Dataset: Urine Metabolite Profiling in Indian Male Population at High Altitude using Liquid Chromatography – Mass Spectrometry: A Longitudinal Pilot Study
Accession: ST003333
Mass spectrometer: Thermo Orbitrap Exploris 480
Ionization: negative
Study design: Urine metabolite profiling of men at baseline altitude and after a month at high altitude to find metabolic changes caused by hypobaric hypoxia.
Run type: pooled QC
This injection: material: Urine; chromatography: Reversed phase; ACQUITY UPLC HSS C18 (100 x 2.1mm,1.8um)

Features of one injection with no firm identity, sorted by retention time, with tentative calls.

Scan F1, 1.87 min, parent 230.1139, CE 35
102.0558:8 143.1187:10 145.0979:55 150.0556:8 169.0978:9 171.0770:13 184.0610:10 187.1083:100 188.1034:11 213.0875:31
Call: Likely N-acetylhomocitrulline, CC(=O)NC(CCCCNC(N)=O)C(=O)O (C9H17N3O4, [M-H]-). Class: Carboxylic acids and derivatives. Confidence 0.73.
Fragment ions: 213.0875: C9H13N2O4- (NH3 lost) | 188.1034: C7H14N3O3- (C2H2O lost) | 187.1083: C8H15N2O3- (HNCO lost) | 184.0610: C8H10NO4- (CH6N2 lost) | 171.0770: C7H11N2O3- (C2H5NO lost) | 169.0978: C8H13N2O2- (CH3NO2 lost) | 150.0556: C8H8NO2- (CH8N2O2 lost) | 145.0979: C6H13N2O2- (C3H3NO2 lost) | 143.1187: C7H15N2O- (C2HNO3 lost) | 102.0558: C4H8NO2-
Ranked candidates for C9H17N3O4 [M-H]-: 0.73 N-acetylhomocitrulline, CC(=O)NC(CCCCNC(N)=O)C(=O)O | 0.27 other

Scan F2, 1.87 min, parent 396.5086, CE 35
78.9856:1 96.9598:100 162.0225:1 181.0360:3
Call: Likely inorganic or metal-containing ion. Confidence 0.65.

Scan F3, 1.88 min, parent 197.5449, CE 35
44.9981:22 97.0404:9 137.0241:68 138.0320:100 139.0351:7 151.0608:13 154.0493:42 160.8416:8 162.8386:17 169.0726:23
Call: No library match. Formula: undetermined.
